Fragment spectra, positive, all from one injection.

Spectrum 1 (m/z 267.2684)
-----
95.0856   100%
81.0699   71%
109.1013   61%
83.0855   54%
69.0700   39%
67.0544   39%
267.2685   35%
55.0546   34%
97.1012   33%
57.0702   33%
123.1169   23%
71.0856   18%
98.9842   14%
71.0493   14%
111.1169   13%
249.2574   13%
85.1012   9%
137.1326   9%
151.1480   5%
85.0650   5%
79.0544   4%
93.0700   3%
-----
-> Composition C18H35O+; not identified further. Likely class: Fatty Acyls. (p = 1.00). Elutes at 3.3 min.
Fragment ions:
m/z 55.0546 C4H7+
m/z 57.0702 C4H9+
m/z 67.0544 C5H7+
m/z 69.0700 C5H9+ (loss of C13H26O)
m/z 71.0493 C4H7O+ (loss of C14H28)
m/z 71.0856 C5H11+ (loss of C13H24O)
m/z 81.0699 C6H9+ (loss of C12H26O)
m/z 83.0855 C6H11+ (loss of C12H24O)
m/z 85.0650 C5H9O+ (loss of C13H26)
m/z 85.1012 C6H13+ (loss of C12H22O)
m/z 95.0856 C7H11+ (loss of C11H24O)
m/z 97.1012 C7H13+ (loss of C11H22O)
m/z 109.1013 C8H13+ (loss of C10H22O)
m/z 111.1169 C8H15+ (loss of C10H20O)
m/z 123.1169 C9H15+ (loss of C9H20O)
m/z 137.1326 C10H17+ (loss of C8H18O)
m/z 151.1480 C11H19+ (loss of C7H16O)
m/z 249.2574 C18H33+ (loss of H2O)
m/z 267.2685 C18H35O+ precursor

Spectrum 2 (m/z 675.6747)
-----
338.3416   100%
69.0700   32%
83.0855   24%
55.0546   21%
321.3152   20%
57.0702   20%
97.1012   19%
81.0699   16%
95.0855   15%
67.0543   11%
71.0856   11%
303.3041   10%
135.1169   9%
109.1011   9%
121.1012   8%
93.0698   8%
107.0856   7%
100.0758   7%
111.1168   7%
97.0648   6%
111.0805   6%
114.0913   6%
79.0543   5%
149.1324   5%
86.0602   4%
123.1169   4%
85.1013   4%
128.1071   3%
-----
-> Composition C44H87N2O2+; not identified further. This scan alone may not settle the call. (p = 0.91). Elutes at 3.6 min.
Fragment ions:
m/z 55.0546 C4H7+
m/z 57.0702 C4H9+
m/z 67.0543 C5H7+
m/z 69.0700 C5H9+
m/z 71.0856 C5H11+
m/z 79.0543 C6H7+
m/z 81.0699 C6H9+
m/z 83.0855 C6H11+
m/z 86.0602 C4H8NO+
m/z 93.0698 C7H9+
m/z 95.0855 C7H11+
m/z 97.0648 C6H9O+
m/z 97.1012 C7H13+
m/z 100.0758 C5H10NO+
m/z 107.0856 C8H11+
m/z 109.1011 C8H13+
m/z 111.0805 C7H11O+
m/z 111.1168 C8H15+
m/z 114.0913 C6H12NO+
m/z 121.1012 C9H13+
m/z 123.1169 C9H15+
m/z 135.1169 C10H15+
m/z 149.1324 C11H17+
m/z 303.3041 C22H39+
m/z 321.3152 C22H41O+
m/z 338.3416 C22H44NO+

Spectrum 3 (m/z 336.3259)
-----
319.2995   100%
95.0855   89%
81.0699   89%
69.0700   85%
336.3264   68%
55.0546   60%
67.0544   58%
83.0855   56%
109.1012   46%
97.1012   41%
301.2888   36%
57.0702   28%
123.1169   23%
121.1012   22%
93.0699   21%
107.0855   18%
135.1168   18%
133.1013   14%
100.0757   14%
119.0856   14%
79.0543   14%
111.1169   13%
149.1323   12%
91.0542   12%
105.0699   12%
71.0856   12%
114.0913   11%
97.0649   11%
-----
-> Tentatively the lipid FA 22:2 amide (C22H41NO, [M+H]+). (p = 0.61). Elutes at 3.5 min.
Fragment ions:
m/z 55.0546 C4H7+
m/z 57.0702 C4H9+
m/z 67.0544 C5H7+
m/z 69.0700 C5H9+
m/z 71.0856 C5H11+
m/z 79.0543 C6H7+
m/z 81.0699 C6H9+
m/z 83.0855 C6H11+
m/z 91.0542 C7H7+
m/z 93.0699 C7H9+
m/z 95.0855 C7H11+
m/z 97.0649 C6H9O+
m/z 97.1012 C7H13+
m/z 100.0757 C5H10NO+
m/z 105.0699 C8H9+
m/z 107.0855 C8H11+
m/z 109.1012 C8H13+
m/z 111.1169 C8H15+
m/z 114.0913 C6H12NO+
m/z 119.0856 C9H11+
m/z 121.1012 C9H13+
m/z 123.1169 C9H15+
m/z 133.1013 C10H13+
m/z 135.1168 C10H15+
m/z 149.1323 C11H17+ (loss of C11H25NO)
m/z 301.2888 C22H37+ (loss of H2O + NH3)
m/z 319.2995 C22H39O+ (loss of NH3)
m/z 336.3264 C22H42NO+ precursor

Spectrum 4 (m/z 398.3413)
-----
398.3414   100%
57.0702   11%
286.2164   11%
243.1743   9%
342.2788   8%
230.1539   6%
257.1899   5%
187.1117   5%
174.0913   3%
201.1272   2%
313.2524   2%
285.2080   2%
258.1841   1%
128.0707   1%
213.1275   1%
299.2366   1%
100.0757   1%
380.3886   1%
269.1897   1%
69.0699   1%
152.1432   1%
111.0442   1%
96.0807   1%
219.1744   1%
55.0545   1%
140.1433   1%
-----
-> Tentative composition C27H44NO+. (p = 0.59). Elutes at 3.6 min.
Fragment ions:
m/z 55.0545 C4H7+
m/z 57.0702 C4H9+
m/z 69.0699 C5H9+
m/z 96.0807 C6H10N+
m/z 100.0757 C5H10NO+
m/z 140.1433 C9H18N+
m/z 152.1432 C10H18N+
m/z 174.0913 C11H12NO+
m/z 187.1117 C13H15O+
m/z 201.1272 C14H17O+ (loss of C13H27N)
m/z 213.1275 C15H17O+ (loss of C12H27N)
m/z 219.1744 C15H23O+ (loss of C12H21N)
m/z 230.1539 C15H20NO+ (loss of C12H24)
m/z 243.1743 C17H23O+ (loss of C10H21N)
m/z 257.1899 C18H25O+ (loss of C9H19N)
m/z 269.1897 C19H25O+ (loss of C8H19N)
m/z 285.2080 C19H27NO+•
m/z 286.2164 C19H28NO+ (loss of C8H16)
m/z 299.2366 C21H31O+ (loss of C6H13N)
m/z 313.2524 C22H33O+ (loss of C5H11N)
m/z 342.2788 C23H36NO+ (loss of C4H8)
m/z 398.3414 C27H44NO+ precursor

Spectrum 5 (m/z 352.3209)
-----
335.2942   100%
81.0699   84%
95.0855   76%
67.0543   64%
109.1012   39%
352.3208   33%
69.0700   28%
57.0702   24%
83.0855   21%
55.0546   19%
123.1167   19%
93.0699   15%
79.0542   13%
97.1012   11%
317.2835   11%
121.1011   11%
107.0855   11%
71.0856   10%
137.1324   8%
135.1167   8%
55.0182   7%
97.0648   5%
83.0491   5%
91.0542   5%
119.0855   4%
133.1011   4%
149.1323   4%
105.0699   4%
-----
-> Tentatively the lipid FA 22:3 (C22H38O2, [M+NH4]+). (p = 0.51). Elutes at 3.3 min.
Fragment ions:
m/z 55.0182 C3H3O+
m/z 55.0546 C4H7+
m/z 57.0702 C4H9+
m/z 67.0543 C5H7+
m/z 69.0700 C5H9+
m/z 71.0856 C5H11+
m/z 79.0542 C6H7+
m/z 81.0699 C6H9+
m/z 83.0491 C5H7O+
m/z 83.0855 C6H11+
m/z 91.0542 C7H7+
m/z 93.0699 C7H9+
m/z 95.0855 C7H11+
m/z 97.0648 C6H9O+
m/z 97.1012 C7H13+
m/z 105.0699 C8H9+
m/z 107.0855 C8H11+
m/z 109.1012 C8H13+
m/z 119.0855 C9H11+
m/z 121.1011 C9H13+
m/z 123.1167 C9H15+
m/z 133.1011 C10H13+
m/z 135.1167 C10H15+
m/z 137.1324 C10H17+
m/z 149.1323 C11H17+
m/z 317.2835 C22H37O+ (loss of H2O + NH3)
m/z 335.2942 C22H39O2+ (loss of NH3)
m/z 352.3208 C22H42NO2+ precursor

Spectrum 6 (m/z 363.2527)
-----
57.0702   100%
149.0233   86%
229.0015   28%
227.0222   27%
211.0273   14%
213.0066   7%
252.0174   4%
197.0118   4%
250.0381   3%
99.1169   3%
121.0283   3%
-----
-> Fragments with one fitting formula: 57.0702 C4H9+. Formula candidates: C22H35O4+ (score 0.42, explains 44%). Elutes at 3.5 min.

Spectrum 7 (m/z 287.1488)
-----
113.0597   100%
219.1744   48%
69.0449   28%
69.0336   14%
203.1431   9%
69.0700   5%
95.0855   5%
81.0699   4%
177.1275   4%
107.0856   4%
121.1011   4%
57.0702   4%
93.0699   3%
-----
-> Tentative composition C14H23O6+. (p = 0.58). Elutes at 3.4 min.
Fragment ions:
m/z 69.0336 C4H5O+
m/z 69.0700 C5H9+
m/z 81.0699 C6H9+
m/z 95.0855 C7H11+ (loss of C7H12O6)
m/z 107.0856 C8H11+ (loss of C6H12O6)
m/z 113.0597 C6H9O2+ (loss of C8H14O4)
m/z 177.1275 C12H17O+ (loss of C2H6O5)
Chance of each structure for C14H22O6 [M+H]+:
C=C(C)C(=O)OCCOCCOCCOC(=O)C(=C)C (0.43)
something else (0.57)

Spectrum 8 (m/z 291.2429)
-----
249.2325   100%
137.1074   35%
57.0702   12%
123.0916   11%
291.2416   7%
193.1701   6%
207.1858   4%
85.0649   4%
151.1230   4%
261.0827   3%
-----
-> Tentative composition C18H31N2O+. (p = 0.60). Elutes at 3.6 min.
Fragment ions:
m/z 57.0702 C4H9+
m/z 123.0916 C7H11N2+ (loss of C11H20O)
m/z 137.1074 C8H13N2+ (loss of C10H18O)
m/z 193.1701 C12H21N2+ (loss of C6H10O)
m/z 249.2325 C16H29N2+ (loss of C2H2O)
m/z 291.2416 C18H31N2O+ precursor

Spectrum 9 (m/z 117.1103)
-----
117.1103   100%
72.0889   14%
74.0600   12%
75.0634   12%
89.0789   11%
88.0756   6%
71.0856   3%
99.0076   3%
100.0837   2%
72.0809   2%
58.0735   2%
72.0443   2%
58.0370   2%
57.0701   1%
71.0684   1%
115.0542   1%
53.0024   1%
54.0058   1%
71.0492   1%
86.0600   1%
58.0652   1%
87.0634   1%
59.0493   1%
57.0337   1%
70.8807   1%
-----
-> Mass differences fit NH3 to 100.0837, C2H4 to 89.0789, C3H6 to 75.0634, CH3NO to 72.0889. Elutes at 3.5 min.

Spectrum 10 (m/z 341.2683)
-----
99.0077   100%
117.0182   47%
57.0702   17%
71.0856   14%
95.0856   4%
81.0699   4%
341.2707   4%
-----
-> Likely Bis(2-ethylhexyl), CCCCC(CC)COC(=O)C=CC(=O)OCC(CC)CCCC (C20H36O4, [M+H]+). Likely class: Fatty Acyls. (p = 0.78). Elutes at 3.5 min.
Fragment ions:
m/z 57.0702 C4H9+ (*CCCC)
m/z 71.0856 C5H11+
m/z 95.0856 C7H11+
m/z 99.0077 C4H3O3+
m/z 117.0182 C4H5O4+
m/z 341.2707 C20H37O4+ precursor
Chance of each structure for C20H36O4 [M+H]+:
Bis(2-ethylhexyl), CCCCC(CC)COC(=O)C=CC(=O)OCC(CC)CCCC (0.78)
something else (0.22)

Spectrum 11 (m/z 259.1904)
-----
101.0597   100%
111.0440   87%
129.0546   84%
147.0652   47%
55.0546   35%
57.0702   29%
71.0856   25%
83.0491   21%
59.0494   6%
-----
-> Likely Mono(2-ethylhexyl) adipate, CCCCC(CC)COC(=O)CCCCC(=O)O or a close isomer (C14H26O4, [M+H]+). Likely class: Fatty Acyls. (p = 0.83). Elutes at 3.6 min.
Fragment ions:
m/z 55.0546 C4H7+
m/z 57.0702 C4H9+
m/z 59.0494 C3H7O+
m/z 71.0856 C5H11+ (loss of C9H16O4)
m/z 83.0491 C5H7O+ (loss of C9H20O3)
m/z 101.0597 C5H9O2+ (loss of C9H18O2)
m/z 111.0440 C6H7O2+ (loss of C8H20O2)
m/z 129.0546 C6H9O3+ (loss of C8H18O)
m/z 147.0652 C6H11O4+ (loss of C8H16)
Chance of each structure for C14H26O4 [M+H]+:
Mono(2-ethylhexyl) adipate, CCCCC(CC)COC(=O)CCCCC(=O)O (0.33)
Diisobutyl adipate, CC(C)COC(=O)CCCCC(=O)OCC(C)C (0.04)
something else (0.63)

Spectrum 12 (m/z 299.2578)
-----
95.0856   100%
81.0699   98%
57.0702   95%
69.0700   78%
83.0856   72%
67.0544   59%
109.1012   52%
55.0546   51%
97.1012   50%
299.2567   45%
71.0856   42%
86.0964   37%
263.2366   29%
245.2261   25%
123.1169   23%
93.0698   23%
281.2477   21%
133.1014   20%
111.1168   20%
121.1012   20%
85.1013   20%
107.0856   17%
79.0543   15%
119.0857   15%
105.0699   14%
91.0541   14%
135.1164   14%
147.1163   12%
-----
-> Mass differences fit H2O to 281.2477, 2 H2O to 263.2366, 3 H2O to 245.2261. Fragments with one fitting formula: 123.1169 C9H15+, 111.1168 C8H15+, 109.1012 C8H13+, 97.1012 C7H13+, 95.0856 C7H11+, 93.0698 C7H9+, 91.0541 C7H7+, 86.0964 C5H12N+, 85.1013 C6H13+, 83.0856 C6H11+, 81.0699 C6H9+, 79.0543 C6H7+, 71.0856 C5H11+, 69.0700 C5H9+, 67.0544 C5H7+, 57.0702 C4H9+, 55.0546 C4H7+. Commonly read as 86.0964 (leucine or isoleucine immonium), though other structures fit. Elutes at 3.2 min.

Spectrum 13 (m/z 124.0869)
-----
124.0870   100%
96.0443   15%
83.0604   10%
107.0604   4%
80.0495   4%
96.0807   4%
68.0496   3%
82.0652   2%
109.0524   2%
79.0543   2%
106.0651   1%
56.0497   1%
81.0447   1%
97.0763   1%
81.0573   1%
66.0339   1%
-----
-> Composition C6H10N3+; not identified further. (p = 1.00). Elutes at 3.5 min.
Fragment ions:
m/z 56.0497 C3H6N+ (loss of C3H4N2)
m/z 68.0496 C4H6N+ (loss of C2H4N2)
m/z 80.0495 C5H6N+ (loss of CH4N2)
m/z 81.0447 C4H5N2+ (loss of C2H5N)
m/z 82.0652 C5H8N+ (loss of CH2N2)
m/z 83.0604 C4H7N2+ (loss of C2H3N)
m/z 107.0604 C6H7N2+ (loss of NH3)
m/z 124.0870 C6H10N3+ precursor

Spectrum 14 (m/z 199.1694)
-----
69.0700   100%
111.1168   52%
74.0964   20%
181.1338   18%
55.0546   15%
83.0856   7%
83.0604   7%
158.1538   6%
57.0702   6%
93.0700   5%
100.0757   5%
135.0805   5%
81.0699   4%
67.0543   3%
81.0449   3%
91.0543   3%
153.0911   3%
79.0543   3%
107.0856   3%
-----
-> C12H23O2+; most likely C12H22O2 as [M+H]+. No structure assigned. (p = 0.86). Elutes at 3.5 min.
Fragment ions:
m/z 55.0546 C4H7+ (loss of C8H16O2)
m/z 57.0702 C4H9+ (loss of C8H14O2)
m/z 69.0700 C5H9+ (loss of C7H14O2)
m/z 83.0856 C6H11+ (loss of C6H12O2)
m/z 93.0700 C7H9+ (loss of C5H14O2)
m/z 111.1168 C8H15+ (loss of C4H8O2)

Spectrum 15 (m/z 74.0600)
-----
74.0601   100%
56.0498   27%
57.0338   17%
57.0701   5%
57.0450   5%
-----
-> Tentatively Aminoacetone, CC(=O)CN (C3H7NO, [M+H]+). (p = 0.51). Elutes at 3.4 min.
Fragment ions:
m/z 56.0498 C3H6N+ (loss of H2O)
m/z 57.0338 C3H5O+ (loss of NH3)
m/z 74.0601 C3H8NO+ precursor
Chance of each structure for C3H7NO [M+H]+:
Aminoacetone, CC(=O)CN (0.51)
something else (0.49)

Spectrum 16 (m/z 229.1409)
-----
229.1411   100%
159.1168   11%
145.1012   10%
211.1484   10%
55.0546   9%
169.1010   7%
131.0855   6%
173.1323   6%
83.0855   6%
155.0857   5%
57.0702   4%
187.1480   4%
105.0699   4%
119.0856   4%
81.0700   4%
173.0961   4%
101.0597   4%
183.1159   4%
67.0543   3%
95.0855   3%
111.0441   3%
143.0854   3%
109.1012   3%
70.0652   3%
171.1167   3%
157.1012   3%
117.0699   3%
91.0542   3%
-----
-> Fragments with one fitting formula: 70.0652 C4H8N+, 57.0702 C4H9+. Commonly read as 70.0652 (proline immonium), though other structures fit. Elutes at 3.2 min.

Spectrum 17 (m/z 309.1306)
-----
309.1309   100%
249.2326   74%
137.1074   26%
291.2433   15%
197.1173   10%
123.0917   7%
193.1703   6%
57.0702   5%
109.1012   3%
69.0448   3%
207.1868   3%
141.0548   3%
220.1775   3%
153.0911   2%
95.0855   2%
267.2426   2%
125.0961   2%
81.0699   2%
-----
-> Tentative composition C14H22NaO6+. This scan alone may not settle the call. Some main peaks are unassigned, so the spectrum may be mixed. Elutes at 3.2 min.

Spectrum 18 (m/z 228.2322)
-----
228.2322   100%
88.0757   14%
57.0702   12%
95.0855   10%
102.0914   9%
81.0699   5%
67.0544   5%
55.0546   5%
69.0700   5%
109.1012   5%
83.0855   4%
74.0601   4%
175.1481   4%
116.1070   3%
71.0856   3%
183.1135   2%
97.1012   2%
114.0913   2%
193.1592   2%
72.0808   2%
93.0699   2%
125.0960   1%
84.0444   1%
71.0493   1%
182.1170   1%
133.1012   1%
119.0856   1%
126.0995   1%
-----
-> [M+H]+ of C14H29NO; a weak lead is Tetradecanamide, CCCCCCCCCCCCCC(N)=O or something close to it. (p = 0.64). Elutes at 3.2 min.
Fragment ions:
m/z 55.0546 C4H7+ (loss of C10H23NO)
m/z 57.0702 C4H9+ (loss of C10H21NO)
m/z 67.0544 C5H7+ (loss of C9H23NO)
m/z 69.0700 C5H9+ (loss of C9H21NO)
m/z 71.0493 C4H7O+ (loss of C10H23N)
m/z 71.0856 C5H11+ (loss of C9H19NO)
m/z 72.0808 C4H10N+ (loss of C10H20O)
m/z 74.0601 C3H8NO+ (loss of C11H22)
m/z 81.0699 C6H9+ (loss of C8H21NO)
m/z 83.0855 C6H11+ (loss of C8H19NO)
m/z 88.0757 C4H10NO+ (loss of C10H20)
m/z 93.0699 C7H9+ (loss of C7H21NO)
m/z 95.0855 C7H11+ (loss of C7H19NO)
m/z 97.1012 C7H13+ (loss of C7H17NO)
m/z 102.0914 C5H12NO+ (loss of C9H18)
m/z 109.1012 C8H13+ (loss of C6H17NO)
m/z 114.0913 C6H12NO+ (loss of C8H18)
m/z 116.1070 C6H14NO+ (loss of C8H16)
m/z 125.0960 C8H13O+ (loss of C6H17N)
m/z 228.2322 C14H30NO+ precursor
Chance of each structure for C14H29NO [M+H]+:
Tetradecanamide, CCCCCCCCCCCCCC(N)=O (0.64)
something else (0.36)

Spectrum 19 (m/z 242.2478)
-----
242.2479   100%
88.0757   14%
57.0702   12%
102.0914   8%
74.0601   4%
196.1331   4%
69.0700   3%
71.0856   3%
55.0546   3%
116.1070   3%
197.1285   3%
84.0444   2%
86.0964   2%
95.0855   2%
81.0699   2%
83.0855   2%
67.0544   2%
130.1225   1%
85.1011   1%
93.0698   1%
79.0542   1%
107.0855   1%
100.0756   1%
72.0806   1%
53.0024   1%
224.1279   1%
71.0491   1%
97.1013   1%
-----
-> [M+H]+ of C15H31NO; a weak lead is Pentadecanamide, CCCCCCCCCCCCCCC(N)=O or something close to it. Likely class: Fatty Acyls. (p = 0.52). Elutes at 3.2 min.
Fragment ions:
m/z 55.0546 C4H7+ (loss of C11H25NO)
m/z 57.0702 C4H9+ (loss of C11H23NO)
m/z 67.0544 C5H7+ (loss of C10H25NO)
m/z 69.0700 C5H9+ (loss of C10H23NO)
m/z 71.0491 C4H7O+ (loss of C11H25N)
m/z 71.0856 C5H11+ (loss of C10H21NO)
m/z 72.0806 C4H10N+ (loss of C11H22O)
m/z 74.0601 C3H8NO+ (loss of C12H24)
m/z 79.0542 C6H7+ (loss of C9H25NO)
m/z 81.0699 C6H9+ (loss of C9H23NO)
m/z 83.0855 C6H11+ (loss of C9H21NO)
m/z 85.1011 C6H13+ (loss of C9H19NO)
m/z 86.0964 C5H12N+ (loss of C10H20O)
m/z 88.0757 C4H10NO+ (loss of C11H22)
m/z 93.0698 C7H9+ (loss of C8H23NO)
m/z 95.0855 C7H11+ (loss of C8H21NO)
m/z 97.1013 C7H13+ (loss of C8H19NO)
m/z 100.0756 C5H10NO+ (loss of C10H22)
m/z 102.0914 C5H12NO+ (loss of C10H20)
m/z 107.0855 C8H11+ (loss of C7H21NO)
m/z 116.1070 C6H14NO+ (loss of C9H18)
m/z 130.1225 C7H16NO+ (loss of C8H16)
m/z 242.2479 C15H32NO+ precursor
Chance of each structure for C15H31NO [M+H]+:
Pentadecanamide, CCCCCCCCCCCCCCC(N)=O (0.29)
something else (0.71)

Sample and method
Instrument: Q Exactive
Run type: blank
Method: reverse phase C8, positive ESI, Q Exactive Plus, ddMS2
Dataset: Mice GIMap Large-Intestine Positive
Repository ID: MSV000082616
